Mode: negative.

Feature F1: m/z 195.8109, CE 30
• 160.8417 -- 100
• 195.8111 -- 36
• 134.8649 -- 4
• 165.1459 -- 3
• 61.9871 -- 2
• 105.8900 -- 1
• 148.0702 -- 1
Likely inorganic or metal-containing ion. This scan alone may not settle the call. tR 9.3 min.

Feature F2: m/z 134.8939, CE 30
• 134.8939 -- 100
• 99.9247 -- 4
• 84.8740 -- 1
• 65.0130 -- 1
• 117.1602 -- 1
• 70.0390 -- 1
Likely inorganic or metal-containing ion. This scan alone may not settle the call. tR 9.4 min.

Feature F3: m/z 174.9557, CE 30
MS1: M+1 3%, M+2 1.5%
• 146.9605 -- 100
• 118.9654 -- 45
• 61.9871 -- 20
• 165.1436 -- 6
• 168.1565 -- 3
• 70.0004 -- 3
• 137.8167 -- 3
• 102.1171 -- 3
Likely inorganic or metal-containing ion. tR 9.4 min.

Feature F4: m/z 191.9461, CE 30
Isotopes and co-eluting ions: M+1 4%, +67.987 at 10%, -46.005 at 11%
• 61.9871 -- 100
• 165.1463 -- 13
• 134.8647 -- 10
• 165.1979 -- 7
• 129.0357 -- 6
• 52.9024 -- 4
Likely inorganic or metal-containing ion. tR 9.4 min.

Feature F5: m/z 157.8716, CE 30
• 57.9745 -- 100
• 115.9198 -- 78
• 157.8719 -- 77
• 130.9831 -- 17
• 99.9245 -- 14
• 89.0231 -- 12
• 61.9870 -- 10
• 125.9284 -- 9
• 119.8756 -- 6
Likely inorganic or metal-containing ion. The spectrum may be mixed. tR 9.4 min.

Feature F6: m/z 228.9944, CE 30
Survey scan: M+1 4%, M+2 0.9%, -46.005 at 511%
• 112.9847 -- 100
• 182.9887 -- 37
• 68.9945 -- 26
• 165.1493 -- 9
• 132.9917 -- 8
Composition C4H3F6O4-; not identified further. This ion alone may not settle the call. tR 9.4 min.

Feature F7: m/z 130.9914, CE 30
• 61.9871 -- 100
Likely inorganic or metal-containing ion. This scan alone may not settle the call. tR 9.4 min.

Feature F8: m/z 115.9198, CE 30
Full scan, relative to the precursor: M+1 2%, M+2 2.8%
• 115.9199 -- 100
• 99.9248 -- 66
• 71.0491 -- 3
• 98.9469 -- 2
Likely inorganic or metal-containing ion. This scan alone may not settle the call. tR 9.4 min.

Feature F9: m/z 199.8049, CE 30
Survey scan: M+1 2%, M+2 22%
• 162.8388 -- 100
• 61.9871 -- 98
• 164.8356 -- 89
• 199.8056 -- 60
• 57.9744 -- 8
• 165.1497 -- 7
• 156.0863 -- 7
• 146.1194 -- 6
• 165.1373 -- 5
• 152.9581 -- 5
Likely inorganic or metal-containing ion. This scan alone may not settle the call. tR 9.4 min.

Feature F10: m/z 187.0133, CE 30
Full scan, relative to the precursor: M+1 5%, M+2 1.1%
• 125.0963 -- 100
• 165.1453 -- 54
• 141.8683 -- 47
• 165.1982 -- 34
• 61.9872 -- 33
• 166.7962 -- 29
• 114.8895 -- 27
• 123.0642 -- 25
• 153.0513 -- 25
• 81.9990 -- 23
Likely inorganic or metal-containing ion. This scan alone may not settle the call. tR 9.4 min.

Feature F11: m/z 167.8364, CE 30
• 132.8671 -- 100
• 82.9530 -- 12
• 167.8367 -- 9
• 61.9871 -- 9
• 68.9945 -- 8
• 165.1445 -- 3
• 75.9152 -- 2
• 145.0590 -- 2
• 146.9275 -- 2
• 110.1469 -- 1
Likely inorganic or metal-containing ion. tR 9.4 min.

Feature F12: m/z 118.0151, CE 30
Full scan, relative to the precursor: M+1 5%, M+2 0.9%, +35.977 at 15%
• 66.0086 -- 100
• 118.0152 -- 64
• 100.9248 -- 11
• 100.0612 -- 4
Best ion formula, uncertain: C3H4NO4-. This scan alone may not settle the call. tR 9.4 min.

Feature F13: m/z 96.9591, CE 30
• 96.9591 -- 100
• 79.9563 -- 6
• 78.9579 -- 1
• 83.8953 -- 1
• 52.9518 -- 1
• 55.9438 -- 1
Likely inorganic or metal-containing ion. tR 9.4 min.

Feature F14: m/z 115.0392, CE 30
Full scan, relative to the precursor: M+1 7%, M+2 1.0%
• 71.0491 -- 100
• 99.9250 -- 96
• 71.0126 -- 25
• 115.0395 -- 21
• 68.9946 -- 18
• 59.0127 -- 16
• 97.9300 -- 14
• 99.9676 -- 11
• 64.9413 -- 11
Composition C5H7O3-; not identified further. tR 9.4 min.

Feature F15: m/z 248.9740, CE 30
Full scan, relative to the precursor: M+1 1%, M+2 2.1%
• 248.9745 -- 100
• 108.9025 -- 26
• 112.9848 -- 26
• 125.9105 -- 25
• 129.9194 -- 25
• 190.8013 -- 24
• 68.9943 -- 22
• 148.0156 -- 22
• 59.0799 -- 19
Likely inorganic or metal-containing ion. tR 9.4 min.

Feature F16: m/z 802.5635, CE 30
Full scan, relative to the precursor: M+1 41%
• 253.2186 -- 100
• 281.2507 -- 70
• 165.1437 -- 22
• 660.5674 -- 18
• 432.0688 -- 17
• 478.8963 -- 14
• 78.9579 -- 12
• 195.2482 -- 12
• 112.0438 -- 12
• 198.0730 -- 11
Composition C43H81NO10P-; not identified further. Class: Glycerophospholipids. This scan alone may not settle the call. tR 9.4 min.
Annotated peaks: 253.2186 = C16H29O2- | 281.2507 = C18H33O2- | 660.5674 = C42H77O3P-•

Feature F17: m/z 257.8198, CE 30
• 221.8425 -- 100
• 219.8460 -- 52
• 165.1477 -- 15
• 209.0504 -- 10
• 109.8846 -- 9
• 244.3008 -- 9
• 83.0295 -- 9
Likely inorganic or metal-containing ion. This scan alone may not settle the call. tR 9.4 min.

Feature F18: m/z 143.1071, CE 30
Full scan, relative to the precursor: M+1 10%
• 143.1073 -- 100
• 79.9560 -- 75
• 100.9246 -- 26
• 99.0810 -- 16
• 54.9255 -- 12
Likely inorganic or metal-containing ion. This scan alone may not settle the call. tR 9.4 min.

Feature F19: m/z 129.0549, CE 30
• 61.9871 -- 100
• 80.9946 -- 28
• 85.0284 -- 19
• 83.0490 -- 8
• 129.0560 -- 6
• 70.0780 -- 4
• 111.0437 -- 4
Best ion formula, uncertain: C6H9O3-. Much of the strong signal is not assigned to this ion. The spectrum may be mixed. tR 9.4 min.

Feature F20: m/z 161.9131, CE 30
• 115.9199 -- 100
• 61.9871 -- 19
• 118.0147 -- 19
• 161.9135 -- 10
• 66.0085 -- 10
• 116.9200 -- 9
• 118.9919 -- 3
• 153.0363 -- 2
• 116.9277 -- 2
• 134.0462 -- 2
Likely inorganic or metal-containing ion. tR 9.5 min.

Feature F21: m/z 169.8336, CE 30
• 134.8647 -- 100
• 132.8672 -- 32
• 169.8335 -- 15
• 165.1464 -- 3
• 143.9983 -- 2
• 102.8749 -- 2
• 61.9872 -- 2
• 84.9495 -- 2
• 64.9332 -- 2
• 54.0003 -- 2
Likely inorganic or metal-containing ion. tR 9.5 min.

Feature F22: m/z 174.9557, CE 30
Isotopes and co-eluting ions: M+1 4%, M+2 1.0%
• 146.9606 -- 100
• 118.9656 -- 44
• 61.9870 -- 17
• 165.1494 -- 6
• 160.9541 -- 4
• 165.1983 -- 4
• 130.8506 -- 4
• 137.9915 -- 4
Likely inorganic or metal-containing ion. tR 9.5 min.

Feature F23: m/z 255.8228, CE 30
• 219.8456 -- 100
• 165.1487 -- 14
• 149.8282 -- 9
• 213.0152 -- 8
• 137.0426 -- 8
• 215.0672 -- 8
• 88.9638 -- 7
Likely inorganic or metal-containing ion. This scan alone may not settle the call. tR 9.5 min.

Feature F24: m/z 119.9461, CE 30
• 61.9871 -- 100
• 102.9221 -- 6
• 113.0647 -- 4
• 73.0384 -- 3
Likely inorganic or metal-containing ion. tR 9.5 min.

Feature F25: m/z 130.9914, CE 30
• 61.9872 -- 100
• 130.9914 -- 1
Likely inorganic or metal-containing ion. This scan alone may not settle the call. tR 9.5 min.

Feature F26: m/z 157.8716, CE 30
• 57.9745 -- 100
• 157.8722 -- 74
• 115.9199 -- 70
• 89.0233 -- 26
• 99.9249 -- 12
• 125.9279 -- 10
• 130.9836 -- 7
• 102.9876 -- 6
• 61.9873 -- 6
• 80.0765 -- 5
Likely inorganic or metal-containing ion. The spectrum may be mixed. tR 9.5 min.

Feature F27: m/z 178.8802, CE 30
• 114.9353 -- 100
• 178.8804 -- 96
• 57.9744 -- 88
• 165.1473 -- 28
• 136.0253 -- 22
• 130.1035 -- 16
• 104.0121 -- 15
Likely inorganic or metal-containing ion. The spectrum may be mixed. tR 9.5 min.

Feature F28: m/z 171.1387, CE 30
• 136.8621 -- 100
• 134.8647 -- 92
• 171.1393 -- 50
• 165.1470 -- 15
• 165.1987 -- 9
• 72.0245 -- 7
Best ion formula, uncertain: C10H19O2-. This scan alone may not settle the call. Much of the strong signal is not assigned to this ion. The spectrum may be mixed. tR 9.5 min.

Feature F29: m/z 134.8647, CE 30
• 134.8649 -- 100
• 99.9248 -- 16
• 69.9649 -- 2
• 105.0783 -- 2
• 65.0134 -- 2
Likely inorganic or metal-containing ion. The spectrum may be mixed. tR 9.5 min.

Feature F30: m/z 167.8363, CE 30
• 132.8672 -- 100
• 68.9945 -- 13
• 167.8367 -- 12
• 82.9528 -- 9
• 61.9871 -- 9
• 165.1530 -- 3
Likely inorganic or metal-containing ion. tR 9.5 min.

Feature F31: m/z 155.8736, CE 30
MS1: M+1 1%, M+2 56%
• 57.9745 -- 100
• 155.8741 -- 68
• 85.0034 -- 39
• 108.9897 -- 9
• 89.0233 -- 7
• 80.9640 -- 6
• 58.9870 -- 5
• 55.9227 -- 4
Likely inorganic or metal-containing ion. This scan alone may not settle the call. tR 9.5 min.

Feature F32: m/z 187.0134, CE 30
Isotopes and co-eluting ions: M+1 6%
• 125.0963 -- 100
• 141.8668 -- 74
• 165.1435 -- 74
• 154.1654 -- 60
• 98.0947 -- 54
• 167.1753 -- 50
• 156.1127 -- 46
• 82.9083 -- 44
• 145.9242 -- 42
Likely inorganic or metal-containing ion. This scan alone may not settle the call. tR 9.5 min.

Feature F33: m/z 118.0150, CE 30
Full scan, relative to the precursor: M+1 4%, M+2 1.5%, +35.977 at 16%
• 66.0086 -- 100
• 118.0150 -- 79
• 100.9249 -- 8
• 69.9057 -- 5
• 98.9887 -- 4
Composition C3H4NO4-; not identified further. This scan alone may not settle the call. tR 9.5 min.

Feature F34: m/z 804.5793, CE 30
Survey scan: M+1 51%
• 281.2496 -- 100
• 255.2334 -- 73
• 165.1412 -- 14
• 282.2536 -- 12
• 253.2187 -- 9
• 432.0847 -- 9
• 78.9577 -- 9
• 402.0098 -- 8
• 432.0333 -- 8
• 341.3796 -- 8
Likely the lipid PC 34:1 (C42H82NO8P, [M+HCOO]-). tR 9.5 min.
Annotated peaks: 253.2187 = C16H29O2- | 255.2334 = C16H31O2- | 281.2496 = C18H33O2- | 341.3796 = C23H49O-

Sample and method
Organism or sample type: Homo sapiens
MS platform: Thermo Q Exactive Orbitrap
Run details: method: negative mode, reversed phase; time: 24 h; strain: T24 bladder cancer cell line; material: cultured cells; treatment: Hypoxia plus glucose restriction; sample source: T24 cells
Project: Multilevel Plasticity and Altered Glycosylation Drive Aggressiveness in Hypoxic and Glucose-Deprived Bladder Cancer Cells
